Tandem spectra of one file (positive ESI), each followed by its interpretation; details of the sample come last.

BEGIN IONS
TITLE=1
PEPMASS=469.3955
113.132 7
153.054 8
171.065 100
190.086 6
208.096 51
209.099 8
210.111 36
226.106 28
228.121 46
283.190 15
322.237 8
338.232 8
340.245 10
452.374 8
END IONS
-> Tentative composition C27H53N2O4+. This scan alone may not settle the call. Estimated probability 0.71. It comes off at 763 s.

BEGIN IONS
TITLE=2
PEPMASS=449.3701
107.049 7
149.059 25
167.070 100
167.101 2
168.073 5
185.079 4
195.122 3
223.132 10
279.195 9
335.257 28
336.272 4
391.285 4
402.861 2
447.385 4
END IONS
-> Tentative composition C27H49N2O3+. This ion alone may not settle the call. Estimated probability 0.67. It comes off at 731 s.

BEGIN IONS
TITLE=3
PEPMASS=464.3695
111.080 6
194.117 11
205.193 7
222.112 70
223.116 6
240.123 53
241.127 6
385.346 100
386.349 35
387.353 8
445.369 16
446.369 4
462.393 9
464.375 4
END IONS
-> Ranked ion formulas (unconfirmed): C28H50NO4+ 0.19. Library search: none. It comes off at 786 s.

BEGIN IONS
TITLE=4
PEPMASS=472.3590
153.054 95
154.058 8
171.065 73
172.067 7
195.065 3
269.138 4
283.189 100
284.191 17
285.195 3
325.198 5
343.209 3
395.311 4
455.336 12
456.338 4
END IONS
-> Precursor loses NH3 to 455.336. Tentative composition C26H50NO6+. This scan alone may not settle the call. Estimated probability 0.71. It comes off at 719 s.

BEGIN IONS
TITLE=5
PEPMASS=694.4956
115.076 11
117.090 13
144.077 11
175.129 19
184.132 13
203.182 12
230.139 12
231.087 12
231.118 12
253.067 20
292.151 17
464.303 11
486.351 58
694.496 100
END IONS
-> Tentative composition C38H68N3O8+. This ion alone may not settle the call. Estimated probability 0.61. It comes off at 783 s.

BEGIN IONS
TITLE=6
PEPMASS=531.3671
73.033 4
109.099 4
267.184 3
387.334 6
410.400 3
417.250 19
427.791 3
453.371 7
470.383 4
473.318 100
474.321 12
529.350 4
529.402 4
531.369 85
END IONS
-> Fragment formulas: 473.318 C27H46NaO5+, 453.371 C29H50NaO2+. Tentative composition C30H52NaO6+. Estimated probability 0.57. It comes off at 766 s.

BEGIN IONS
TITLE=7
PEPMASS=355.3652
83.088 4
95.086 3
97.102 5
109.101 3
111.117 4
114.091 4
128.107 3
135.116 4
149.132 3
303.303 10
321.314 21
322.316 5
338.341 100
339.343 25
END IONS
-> Precursor loses NH3 to 338.341. Fragments with one fitting formula: 97.102 C7H13+. Ranked ion formulas (unconfirmed): C22H47N2O+ 0.51. Top candidate: [M+H]+ of C22H46N2O. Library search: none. It comes off at 723 s.

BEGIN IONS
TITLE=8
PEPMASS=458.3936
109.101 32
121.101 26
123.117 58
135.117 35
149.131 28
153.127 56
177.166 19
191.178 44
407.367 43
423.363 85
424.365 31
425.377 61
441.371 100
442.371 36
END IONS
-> Tentative composition C30H52NO2+. Estimated probability 0.78. It comes off at 777 s.

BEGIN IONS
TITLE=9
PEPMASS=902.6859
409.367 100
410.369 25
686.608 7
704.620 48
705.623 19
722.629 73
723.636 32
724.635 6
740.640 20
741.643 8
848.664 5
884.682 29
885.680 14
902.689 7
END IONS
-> Precursor loses C6H12O6 to 722.629. Peaks explained: 884.682 C50H94NO11+, 848.664 C50H90NO9+, 740.640 C44H86NO7+, 722.629 C44H84NO6+, 704.620 C44H82NO5+, 409.367 C26H49O3+. Tentatively the lipid HexCer 44:2;O6 (C50H95NO12, [M+H]+). Estimated probability 0.58. It comes off at 750 s.

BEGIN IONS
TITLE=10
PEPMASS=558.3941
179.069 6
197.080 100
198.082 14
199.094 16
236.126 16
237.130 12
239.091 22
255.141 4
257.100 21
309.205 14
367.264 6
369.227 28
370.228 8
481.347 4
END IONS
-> Tentative composition C30H56NO8+. Estimated probability 0.68. It comes off at 733 s.

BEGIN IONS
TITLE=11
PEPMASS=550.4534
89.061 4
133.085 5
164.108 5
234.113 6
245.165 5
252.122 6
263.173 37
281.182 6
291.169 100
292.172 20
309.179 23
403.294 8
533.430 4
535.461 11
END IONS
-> Ranked ion formulas (unconfirmed): C32H60N3O4+ 0.15. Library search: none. It comes off at 767 s.

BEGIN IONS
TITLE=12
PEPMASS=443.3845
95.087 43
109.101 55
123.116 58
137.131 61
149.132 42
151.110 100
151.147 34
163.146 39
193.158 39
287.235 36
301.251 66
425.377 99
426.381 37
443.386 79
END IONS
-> Precursor loses H2O to 425.377. Ion C30H51O2+, likely [M+H]+ of C30H50O2; structure open. This scan alone may not settle the call. Estimated probability 0.81. It comes off at 707 s.

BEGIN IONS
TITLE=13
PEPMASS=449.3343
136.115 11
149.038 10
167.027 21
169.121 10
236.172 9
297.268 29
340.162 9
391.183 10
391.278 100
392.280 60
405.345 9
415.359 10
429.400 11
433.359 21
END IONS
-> Tentative composition C29H46NaO2+. This ion alone may not settle the call. Much of the strong signal is not assigned to this ion. It comes off at 748 s.

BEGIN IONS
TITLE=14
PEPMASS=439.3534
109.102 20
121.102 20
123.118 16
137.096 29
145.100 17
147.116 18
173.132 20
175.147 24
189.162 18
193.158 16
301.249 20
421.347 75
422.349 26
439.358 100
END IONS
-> Assigned ions: 421.347 C30H45O+, 137.096 C9H13O+. Tentative composition C30H47O2+. Estimated probability 0.83. It comes off at 730 s.

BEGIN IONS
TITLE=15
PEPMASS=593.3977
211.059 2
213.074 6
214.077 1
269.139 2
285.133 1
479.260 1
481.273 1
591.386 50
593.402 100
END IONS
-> Tentative composition C32H58NaO8+. This ion alone may not settle the call. It comes off at 831 s.

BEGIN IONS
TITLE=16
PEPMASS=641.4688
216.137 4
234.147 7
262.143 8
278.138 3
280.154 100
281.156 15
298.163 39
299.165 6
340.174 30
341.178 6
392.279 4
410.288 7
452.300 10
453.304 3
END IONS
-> Tentative composition C35H65N2O8+. Estimated probability 0.53. It comes off at 751 s.

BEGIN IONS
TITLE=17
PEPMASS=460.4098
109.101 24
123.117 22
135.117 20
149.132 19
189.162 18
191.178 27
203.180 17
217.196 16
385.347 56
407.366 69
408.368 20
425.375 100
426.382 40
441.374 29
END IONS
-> Precursor loses H2O + NH3 to 425.375. Fragments with one fitting formula: 109.101 C8H13+. Ranked ion formulas (unconfirmed): C30H54NO2+ 0.16. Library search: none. It comes off at 775 s.

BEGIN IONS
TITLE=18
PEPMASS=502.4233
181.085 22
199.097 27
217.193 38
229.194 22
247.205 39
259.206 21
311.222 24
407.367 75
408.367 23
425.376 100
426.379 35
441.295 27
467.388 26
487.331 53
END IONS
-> Precursor loses H2O + NH3 to 467.388. The ion is C32H56NO3+. This scan alone may not settle the call. Estimated probability 0.95. It comes off at 815 s.

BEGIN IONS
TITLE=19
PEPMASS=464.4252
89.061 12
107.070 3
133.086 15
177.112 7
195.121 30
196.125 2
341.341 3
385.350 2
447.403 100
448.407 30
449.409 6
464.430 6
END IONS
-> [M+NH4]+ of C26H54O5; a weak lead is 2-[2-[2-(2-octadecoxyethoxy)ethoxy]ethoxy]ethanol, CCCCCCCCCCCCCCCCCCOCCOCCOCCOCCO or something close to it. Estimated probability 0.51. It comes off at 773 s.
Chance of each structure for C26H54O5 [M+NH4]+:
2-[2-[2-(2-octadecoxyethoxy)ethoxy]ethoxy]ethanol, CCCCCCCCCCCCCCCCCCOCCOCCOCCOCCO (0.40)
none of these (0.60)

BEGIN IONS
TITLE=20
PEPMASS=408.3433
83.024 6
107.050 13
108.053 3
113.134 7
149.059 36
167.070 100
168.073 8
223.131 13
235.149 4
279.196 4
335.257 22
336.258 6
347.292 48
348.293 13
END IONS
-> Fragment formulas: 347.292 C23H39O2+, 167.070 C9H11O3+. Likely Octyl-3,5-di-tert-butyl-4-hydroxyhydrocinnamate, CCCCCCCCOC(=O)CCc1cc(C(C)(C)C)c(O)c(C(C)(C)C)c1 or a close isomer (C25H42O3, [M+NH4]+). Estimated probability 0.77. It comes off at 733 s.
Chance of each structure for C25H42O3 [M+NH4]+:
Octyl-3,5-di-tert-butyl-4-hydroxyhydrocinnamate, CCCCCCCCOC(=O)CCc1cc(C(C)(C)C)c(O)c(C(C)(C)C)c1 (0.30)
2-ethylhexyl 3-(3,5-ditert-butyl-4-hydroxyphenyl)propanoate, CCCCC(CC)COC(=O)CCc1cc(C(C)(C)C)c(O)c(C(C)(C)C)c1 (0.09)
CC(C)CCCCCOC(=O)CCc1cc(C(C)(C)C)c(O)c(C(C)(C)C)c1 (0.03)
none of these (0.58)

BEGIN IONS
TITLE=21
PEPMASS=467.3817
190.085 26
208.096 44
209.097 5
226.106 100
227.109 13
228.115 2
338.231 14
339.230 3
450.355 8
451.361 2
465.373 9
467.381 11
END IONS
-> Tentative composition C30H52NaO2+. This ion alone may not settle the call. Much of the strong signal is not assigned to this ion. It comes off at 745 s.

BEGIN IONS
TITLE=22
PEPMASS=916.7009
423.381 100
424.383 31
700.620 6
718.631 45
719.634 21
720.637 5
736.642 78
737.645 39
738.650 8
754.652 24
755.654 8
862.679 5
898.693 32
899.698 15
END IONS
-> Precursor loses H2O to 898.693, C6H10O5 to 754.652, C6H12O6 to 736.642. Formula: undetermined. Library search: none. It comes off at 800 s.

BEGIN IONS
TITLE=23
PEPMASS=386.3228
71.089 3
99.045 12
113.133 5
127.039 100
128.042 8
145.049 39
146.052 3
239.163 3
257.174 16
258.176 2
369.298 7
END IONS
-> Ion C22H44NO4+, likely [M+NH4]+ of C22H40O4; structure open. This scan alone may not settle the call. Estimated probability 0.84. It comes off at 754 s.

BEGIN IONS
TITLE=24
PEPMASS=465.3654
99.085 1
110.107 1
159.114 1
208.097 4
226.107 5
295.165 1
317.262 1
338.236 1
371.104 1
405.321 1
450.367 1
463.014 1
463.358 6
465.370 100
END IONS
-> Tentative composition C30H50NaO2+. This ion alone may not settle the call. It comes off at 765 s.

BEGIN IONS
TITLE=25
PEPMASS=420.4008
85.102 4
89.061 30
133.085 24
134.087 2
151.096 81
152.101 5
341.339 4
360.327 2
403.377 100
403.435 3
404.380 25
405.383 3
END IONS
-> Precursor loses NH3 to 403.377. [M+NH4]+ of C24H50O4; a weak lead is 2-[2-(2-octadecoxyethoxy)ethoxy]ethanol, CCCCCCCCCCCCCCCCCCOCCOCCOCCO or something close to it. Estimated probability 0.51. It comes off at 774 s.
Chance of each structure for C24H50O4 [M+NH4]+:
2-[2-(2-octadecoxyethoxy)ethoxy]ethanol, CCCCCCCCCCCCCCCCCCOCCOCCOCCO (0.51)
CC(C)CCCCCCCCCCCCCCCOCCOCCOCCO (in silico) (0.03)
none of these (0.46)

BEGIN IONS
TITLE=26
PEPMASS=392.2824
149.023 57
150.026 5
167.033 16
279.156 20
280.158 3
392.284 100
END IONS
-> Ranked ion formulas (unconfirmed): C23H38NO4+ 0.14. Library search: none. It comes off at 758 s.

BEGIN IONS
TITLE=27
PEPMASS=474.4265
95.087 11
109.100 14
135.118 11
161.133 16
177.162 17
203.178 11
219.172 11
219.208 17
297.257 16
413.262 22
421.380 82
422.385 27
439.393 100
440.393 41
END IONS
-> Fragments with one fitting formula: 135.118 C10H15+, 95.087 C7H11+. Ranked ion formulas (unconfirmed): C26H56N3O4+ 0.08. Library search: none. It comes off at 827 s.

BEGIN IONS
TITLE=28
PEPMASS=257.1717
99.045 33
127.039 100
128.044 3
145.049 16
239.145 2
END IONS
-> Main product ions: 145.049 C6H9O4+, 127.039 C6H7O3+, 99.045 C5H7O2+. Tentative composition C14H25O4+. Estimated probability 0.67. It comes off at 757 s.

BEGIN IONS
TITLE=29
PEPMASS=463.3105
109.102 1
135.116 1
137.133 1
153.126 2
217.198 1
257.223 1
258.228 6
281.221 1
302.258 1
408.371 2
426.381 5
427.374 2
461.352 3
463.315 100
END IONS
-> Fragments with one fitting formula: 137.133 C10H17+, 109.102 C8H13+. Formula: undetermined. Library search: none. It comes off at 715 s.

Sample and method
Source given for the study: eudicotyledons
Mass spectrometer: Maxis II q-TOF
Preparation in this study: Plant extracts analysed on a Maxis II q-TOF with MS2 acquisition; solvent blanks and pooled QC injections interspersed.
Material: stem
Study: Various plant parts
